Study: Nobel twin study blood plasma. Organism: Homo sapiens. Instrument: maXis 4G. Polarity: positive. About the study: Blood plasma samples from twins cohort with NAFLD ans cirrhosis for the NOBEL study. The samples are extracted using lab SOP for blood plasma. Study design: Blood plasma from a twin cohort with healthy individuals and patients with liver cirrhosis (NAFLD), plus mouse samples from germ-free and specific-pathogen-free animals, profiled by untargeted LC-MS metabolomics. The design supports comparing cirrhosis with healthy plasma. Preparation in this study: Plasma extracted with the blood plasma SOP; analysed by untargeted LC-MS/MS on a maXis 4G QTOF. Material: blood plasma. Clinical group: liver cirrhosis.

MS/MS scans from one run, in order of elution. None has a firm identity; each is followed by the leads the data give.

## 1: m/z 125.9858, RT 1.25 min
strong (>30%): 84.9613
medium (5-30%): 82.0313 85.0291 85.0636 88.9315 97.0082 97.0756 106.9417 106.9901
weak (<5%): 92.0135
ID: Best ion formula, uncertain: CH4NO4S+. Possibly formed in the source. Some main peaks are unassigned, so the spectrum may be mixed.

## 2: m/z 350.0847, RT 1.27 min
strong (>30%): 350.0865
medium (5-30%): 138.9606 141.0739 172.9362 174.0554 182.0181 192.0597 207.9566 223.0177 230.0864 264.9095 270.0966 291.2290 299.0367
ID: [M+Na]+ of C14H17NO8; a weak lead is Acetaminophen glucuronide, CC(=O)Nc1ccc(OC2OC(C(=O)O)C(O)C(O)C2O)cc1 or something close to it.

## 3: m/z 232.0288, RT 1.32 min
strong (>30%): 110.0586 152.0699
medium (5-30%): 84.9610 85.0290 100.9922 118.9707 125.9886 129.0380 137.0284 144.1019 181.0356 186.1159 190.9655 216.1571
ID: Low-mass fragments fit 85.0290 C4H5O2+.

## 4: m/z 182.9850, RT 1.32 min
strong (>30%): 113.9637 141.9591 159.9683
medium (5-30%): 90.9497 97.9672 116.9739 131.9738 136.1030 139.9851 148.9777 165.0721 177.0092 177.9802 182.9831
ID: Likely inorganic or metal-containing ion. Confidence 0.80.

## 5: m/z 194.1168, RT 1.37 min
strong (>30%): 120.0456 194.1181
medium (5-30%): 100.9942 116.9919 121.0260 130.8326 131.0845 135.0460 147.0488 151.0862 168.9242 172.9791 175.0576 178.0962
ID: The ion is C11H16NO2+. This scan alone may not settle the call.

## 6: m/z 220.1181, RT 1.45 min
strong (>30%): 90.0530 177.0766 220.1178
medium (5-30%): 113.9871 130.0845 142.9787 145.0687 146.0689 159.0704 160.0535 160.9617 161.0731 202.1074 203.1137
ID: Best ion formula, uncertain: C9H18NO5+.

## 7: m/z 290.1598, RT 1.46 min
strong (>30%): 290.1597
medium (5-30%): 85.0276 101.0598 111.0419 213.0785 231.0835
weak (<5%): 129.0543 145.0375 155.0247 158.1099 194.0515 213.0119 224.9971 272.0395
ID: C13H24NO6+; most likely C13H23NO6 as [M+H]+. No structure assigned.

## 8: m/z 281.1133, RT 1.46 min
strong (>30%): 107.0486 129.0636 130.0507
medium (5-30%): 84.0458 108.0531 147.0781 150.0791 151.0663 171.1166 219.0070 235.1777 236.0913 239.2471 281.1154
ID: C13H17N2O5+; most likely C13H16N2O5 as [M+H]+. No structure assigned. Confidence 0.82.
Ranked candidates for C13H16N2O5 [M+H]+: 25% 3-hydroxyphenylacetoylglutamine, NC(=O)CCC(NC(=O)Cc1cccc(O)c1)C(=O)O | 10% NC(=O)CCC(NC(=O)Cc1ccc(O)cc1)C(=O)O (in silico) | 3% NC(=O)CCC(NC(=O)Cc1ccccc1O)C(=O)O (in silico) | 62% something else
Peaks: 107.0486 C7H7O+ (C6H10N2O4 lost) | 130.0507 C5H8NO3+ (C8H9NO2 lost) | 150.0791 C8H10N2O+• | 236.0913 C12H14NO4+ (CH3NO lost) | 281.1154 C13H17N2O5+ precursor

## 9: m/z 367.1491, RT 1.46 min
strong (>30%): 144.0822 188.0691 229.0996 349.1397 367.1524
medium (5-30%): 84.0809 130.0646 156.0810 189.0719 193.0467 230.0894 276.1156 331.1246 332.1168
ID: Best ion formula, uncertain: C17H23N2O7+. This scan alone may not settle the call.

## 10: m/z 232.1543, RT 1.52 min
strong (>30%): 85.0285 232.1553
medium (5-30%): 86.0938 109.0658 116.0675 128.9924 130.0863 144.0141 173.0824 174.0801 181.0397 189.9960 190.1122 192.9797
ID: The ion is C11H22NO4+.

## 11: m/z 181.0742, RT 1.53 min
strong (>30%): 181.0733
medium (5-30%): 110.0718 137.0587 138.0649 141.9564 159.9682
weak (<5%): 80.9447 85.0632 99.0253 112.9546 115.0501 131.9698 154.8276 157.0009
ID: Likely inorganic or metal-containing ion. This scan alone may not settle the call. Confidence 0.78.

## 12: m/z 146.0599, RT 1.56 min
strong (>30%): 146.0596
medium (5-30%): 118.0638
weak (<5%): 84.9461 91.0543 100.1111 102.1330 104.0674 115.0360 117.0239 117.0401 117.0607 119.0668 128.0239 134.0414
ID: The ion is C9H8NO+.

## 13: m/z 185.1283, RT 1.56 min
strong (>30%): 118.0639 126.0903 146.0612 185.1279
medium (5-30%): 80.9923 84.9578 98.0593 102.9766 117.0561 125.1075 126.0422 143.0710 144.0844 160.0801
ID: Tentatively N-[3-(2-oxopyrrolidin-1-yl)propyl]acetamide, CC(=O)NCCCN1CCCC1=O (C9H16N2O2, [M+H]+).

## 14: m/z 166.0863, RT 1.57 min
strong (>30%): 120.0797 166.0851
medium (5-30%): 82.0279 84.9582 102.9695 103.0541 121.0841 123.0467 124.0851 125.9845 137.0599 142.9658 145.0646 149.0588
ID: The ion is C9H12NO2+. This scan alone may not settle the call.

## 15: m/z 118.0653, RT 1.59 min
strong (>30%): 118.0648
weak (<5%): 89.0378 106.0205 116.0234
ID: Best ion formula, uncertain: C8H8N+.
